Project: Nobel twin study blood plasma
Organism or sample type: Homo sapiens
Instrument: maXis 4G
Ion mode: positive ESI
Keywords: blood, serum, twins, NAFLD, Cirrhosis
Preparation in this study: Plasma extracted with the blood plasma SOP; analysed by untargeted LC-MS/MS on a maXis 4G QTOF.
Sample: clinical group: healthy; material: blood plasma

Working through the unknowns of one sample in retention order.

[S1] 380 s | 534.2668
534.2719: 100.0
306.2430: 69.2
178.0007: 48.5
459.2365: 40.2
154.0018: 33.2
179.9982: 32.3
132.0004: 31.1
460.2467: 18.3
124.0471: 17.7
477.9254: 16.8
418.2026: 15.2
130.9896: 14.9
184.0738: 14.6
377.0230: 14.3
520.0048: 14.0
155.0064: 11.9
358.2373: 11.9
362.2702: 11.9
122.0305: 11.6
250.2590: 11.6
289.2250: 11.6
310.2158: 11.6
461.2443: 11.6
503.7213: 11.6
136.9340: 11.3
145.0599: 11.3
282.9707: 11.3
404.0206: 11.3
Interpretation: Neutral losses: C2H5NO2 to 459.2365, C6H8O6 to 358.2373. Formula: undetermined. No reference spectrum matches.

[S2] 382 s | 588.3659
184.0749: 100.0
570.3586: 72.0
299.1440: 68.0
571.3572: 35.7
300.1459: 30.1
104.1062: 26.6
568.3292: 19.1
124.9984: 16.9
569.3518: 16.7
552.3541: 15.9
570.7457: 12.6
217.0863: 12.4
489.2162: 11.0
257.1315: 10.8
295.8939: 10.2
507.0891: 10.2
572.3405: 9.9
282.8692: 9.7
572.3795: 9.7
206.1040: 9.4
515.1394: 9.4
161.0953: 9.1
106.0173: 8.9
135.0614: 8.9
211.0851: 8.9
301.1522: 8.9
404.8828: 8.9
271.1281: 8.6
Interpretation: Tentatively the lipid PC 22:3 (C30H54NO8P, [M+H]+). Confidence 0.58.
Assigned peaks: 104.1062 C5H14NO+ | 206.1040 C8H16NO5+ | 217.0863 C13H13O3+ | 570.3586 C30H53NO7P+ (loss of H2O) | 572.3405 C29H51NO8P+ (loss of CH4)

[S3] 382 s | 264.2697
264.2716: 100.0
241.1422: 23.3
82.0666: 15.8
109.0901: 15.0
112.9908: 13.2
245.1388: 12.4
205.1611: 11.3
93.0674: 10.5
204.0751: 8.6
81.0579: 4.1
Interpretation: Best ion formula, uncertain: C18H34N+. This scan alone may not settle the call.
